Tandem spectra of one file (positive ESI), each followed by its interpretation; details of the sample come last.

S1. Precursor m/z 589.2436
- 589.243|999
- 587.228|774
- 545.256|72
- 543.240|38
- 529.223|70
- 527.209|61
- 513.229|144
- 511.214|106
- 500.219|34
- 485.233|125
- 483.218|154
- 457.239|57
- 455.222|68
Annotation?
Tentative composition C35H33N4O5+. tR 17.4 min.

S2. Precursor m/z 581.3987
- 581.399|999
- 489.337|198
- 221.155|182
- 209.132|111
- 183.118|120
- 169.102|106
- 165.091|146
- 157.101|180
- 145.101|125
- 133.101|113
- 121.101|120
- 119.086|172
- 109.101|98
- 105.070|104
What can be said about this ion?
C40H53O3+; most likely C40H52O3 as [M+H]+. No structure assigned. (p = 0.78). tR 17.7 min.
Peak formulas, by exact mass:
- 105.070 C8H9+
- 109.101 C8H13+
- 119.086 C9H11+
- 165.091 C10H13O2+
- 209.132 C16H17+
- 489.337 C33H45O3+ (C7H8 lost)
- 581.399 precursor

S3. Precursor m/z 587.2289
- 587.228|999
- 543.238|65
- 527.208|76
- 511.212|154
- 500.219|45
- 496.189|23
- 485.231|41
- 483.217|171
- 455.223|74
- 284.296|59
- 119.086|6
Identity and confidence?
Losses from the precursor: CO2 to 543.238, C2H4O2 to 527.208. tR 17.5 min.

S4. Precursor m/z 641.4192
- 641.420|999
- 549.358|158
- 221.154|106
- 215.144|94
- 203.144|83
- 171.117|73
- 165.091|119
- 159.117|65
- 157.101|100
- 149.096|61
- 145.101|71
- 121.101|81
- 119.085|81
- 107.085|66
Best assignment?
The ion is C42H57O5+. (p = 0.95). tR 17.7 min.
Chance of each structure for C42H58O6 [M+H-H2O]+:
- Fucoxanthin, CC(=O)OC1CC(C)(C)C(=C=CC(C)=CC=CC(C)=CC=CC=C(C)C=CC=C(C)C(=O)CC23OC2(C)CC(O)CC3(C)C)C(C)(O)C1 23%
- not listed 77%
Peak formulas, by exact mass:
- 107.085 C8H11+
- 119.085 C9H11+
- 149.096 C10H13O+
- 165.091 C10H13O2+
- 221.154 C14H21O2+
- 549.358 C35H49O5+ (C7H8 lost)
- 641.420 precursor

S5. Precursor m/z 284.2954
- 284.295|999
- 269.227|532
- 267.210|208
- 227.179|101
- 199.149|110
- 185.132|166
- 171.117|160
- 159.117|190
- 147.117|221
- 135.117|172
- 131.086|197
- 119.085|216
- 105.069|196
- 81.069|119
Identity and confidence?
No confident match or formula. tR 17.6 min.

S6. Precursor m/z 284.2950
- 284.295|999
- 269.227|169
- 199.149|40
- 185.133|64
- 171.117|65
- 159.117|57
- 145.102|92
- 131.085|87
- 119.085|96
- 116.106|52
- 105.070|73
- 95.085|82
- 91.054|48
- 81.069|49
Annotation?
Tentative composition C18H38NO+. This spectrum alone may not be enough to confirm it. tR 17.5 min.

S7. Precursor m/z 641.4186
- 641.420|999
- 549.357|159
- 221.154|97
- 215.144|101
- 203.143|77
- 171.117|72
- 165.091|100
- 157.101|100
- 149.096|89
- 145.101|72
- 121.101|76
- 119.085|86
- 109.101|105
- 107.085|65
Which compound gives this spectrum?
The ion is C42H57O5+. (p = 0.95). tR 17.4 min.
Chance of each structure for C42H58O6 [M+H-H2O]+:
- Fucoxanthin, CC(=O)OC1CC(C)(C)C(=C=CC(C)=CC=CC(C)=CC=CC=C(C)C=CC=C(C)C(=O)CC23OC2(C)CC(O)CC3(C)C)C(C)(O)C1 23%
- not listed 77%
Peak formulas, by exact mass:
- 107.085 C8H11+
- 109.101 C8H13+
- 119.085 C9H11+
- 149.096 C10H13O+
- 165.091 C10H13O2+
- 221.154 C14H21O2+
- 549.357 C35H49O5+ (C7H8 lost)
- 641.420 precursor

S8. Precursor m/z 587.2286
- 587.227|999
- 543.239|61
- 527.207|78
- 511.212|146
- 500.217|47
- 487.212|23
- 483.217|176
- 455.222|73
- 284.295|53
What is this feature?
Losses from the precursor: CO2 to 543.239, C2H4O2 to 527.207. tR 17.4 min.

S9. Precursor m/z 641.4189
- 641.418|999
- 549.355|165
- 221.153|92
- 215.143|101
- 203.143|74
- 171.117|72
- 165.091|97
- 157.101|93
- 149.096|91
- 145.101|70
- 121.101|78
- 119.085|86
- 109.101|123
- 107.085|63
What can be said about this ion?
The ion is C42H57O5+. (p = 0.95). tR 17.4 min.
Chance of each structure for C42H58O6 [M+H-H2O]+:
- Fucoxanthin, CC(=O)OC1CC(C)(C)C(=C=CC(C)=CC=CC(C)=CC=CC=C(C)C=CC=C(C)C(=O)CC23OC2(C)CC(O)CC3(C)C)C(C)(O)C1 23%
- not listed 77%
Peak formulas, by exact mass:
- 107.085 C8H11+
- 109.101 C8H13+
- 119.085 C9H11+
- 149.096 C10H13O+
- 165.091 C10H13O2+
- 203.143 C14H19O+
- 215.143 C15H19O+
- 221.153 C14H21O2+
- 549.355 C35H49O5+ (C7H8 lost)
- 641.418 precursor

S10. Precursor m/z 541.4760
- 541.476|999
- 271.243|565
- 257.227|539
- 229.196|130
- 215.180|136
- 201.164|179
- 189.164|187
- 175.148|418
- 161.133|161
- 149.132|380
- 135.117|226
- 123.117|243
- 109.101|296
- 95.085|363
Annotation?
Tentative composition C40H61+. Another ion of the same compound would help confirm this. (p = 0.78). tR 17.6 min.
Peak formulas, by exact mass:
- 95.085 C7H11+
- 109.101 C8H13+
- 123.117 C9H15+
- 149.132 C11H17+
- 161.133 C12H17+
- 175.148 C13H19+
- 189.164 C14H21+
- 201.164 C15H21+
- 215.180 C16H23+
- 541.476 precursor

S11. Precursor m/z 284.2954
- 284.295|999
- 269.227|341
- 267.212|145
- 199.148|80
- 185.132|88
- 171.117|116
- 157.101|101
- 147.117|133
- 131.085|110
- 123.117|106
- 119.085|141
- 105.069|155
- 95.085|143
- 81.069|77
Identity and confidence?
Fragments with one fitting formula: 81.069 C6H9+. tR 17.5 min.

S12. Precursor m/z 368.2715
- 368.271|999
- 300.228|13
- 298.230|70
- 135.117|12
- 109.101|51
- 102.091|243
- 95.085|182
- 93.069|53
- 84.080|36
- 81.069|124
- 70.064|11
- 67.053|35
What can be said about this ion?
Fragments with one fitting formula: 109.101 C8H13+, 102.091 C5H12NO+, 95.085 C7H11+, 93.069 C7H9+, 84.080 C5H10N+, 81.069 C6H9+, 67.053 C5H7+. tR 17.7 min.

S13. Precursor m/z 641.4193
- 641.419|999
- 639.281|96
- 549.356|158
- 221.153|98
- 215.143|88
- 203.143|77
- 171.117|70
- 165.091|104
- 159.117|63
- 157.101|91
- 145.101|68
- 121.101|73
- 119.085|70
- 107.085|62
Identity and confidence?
The ion is C42H57O5+. (p = 0.95). tR 17.6 min.
Chance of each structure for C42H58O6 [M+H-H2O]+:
- Fucoxanthin, CC(=O)OC1CC(C)(C)C(=C=CC(C)=CC=CC(C)=CC=CC=C(C)C=CC=C(C)C(=O)CC23OC2(C)CC(O)CC3(C)C)C(C)(O)C1 23%
- not listed 77%
Peak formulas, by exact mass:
- 107.085 C8H11+
- 119.085 C9H11+
- 165.091 C10H13O2+
- 203.143 C14H19O+
- 215.143 C15H19O+
- 221.153 C14H21O2+
- 549.356 C35H49O5+ (C7H8 lost)
- 641.419 precursor

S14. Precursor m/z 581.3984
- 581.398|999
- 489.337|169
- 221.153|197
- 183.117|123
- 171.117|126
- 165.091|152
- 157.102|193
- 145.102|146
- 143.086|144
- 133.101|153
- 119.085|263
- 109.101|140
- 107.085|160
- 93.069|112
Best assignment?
C40H53O3+; most likely C40H52O3 as [M+H]+. No structure assigned. (p = 0.76). tR 17.7 min.
Peak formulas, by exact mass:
- 93.069 C7H9+
- 107.085 C8H11+
- 109.101 C8H13+
- 119.085 C9H11+
- 165.091 C10H13O2+
- 221.153 C14H21O2+
- 489.337 C33H45O3+ (C7H8 lost)
- 581.398 precursor

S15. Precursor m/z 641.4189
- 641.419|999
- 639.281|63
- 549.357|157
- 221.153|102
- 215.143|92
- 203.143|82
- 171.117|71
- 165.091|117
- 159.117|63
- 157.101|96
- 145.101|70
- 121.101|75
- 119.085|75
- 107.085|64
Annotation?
The ion is C42H57O5+. (p = 0.95). tR 17.6 min.
Chance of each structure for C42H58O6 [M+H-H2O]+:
- Fucoxanthin, CC(=O)OC1CC(C)(C)C(=C=CC(C)=CC=CC(C)=CC=CC=C(C)C=CC=C(C)C(=O)CC23OC2(C)CC(O)CC3(C)C)C(C)(O)C1 23%
- not listed 77%
Peak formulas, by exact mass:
- 107.085 C8H11+
- 119.085 C9H11+
- 165.091 C10H13O2+
- 203.143 C14H19O+
- 215.143 C15H19O+
- 221.153 C14H21O2+
- 549.357 C35H49O5+ (C7H8 lost)
- 641.419 precursor

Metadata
Sample origin: Dictyota pulchella
Instrument: impact II
Preparation in this study: Organic extracts (MeOH; BuOH and EtOAc fractions of Dichothrix) analyzed by LC-MS/MS on a Bruker impact II.
Data set: Sea Urchin Feeding studies
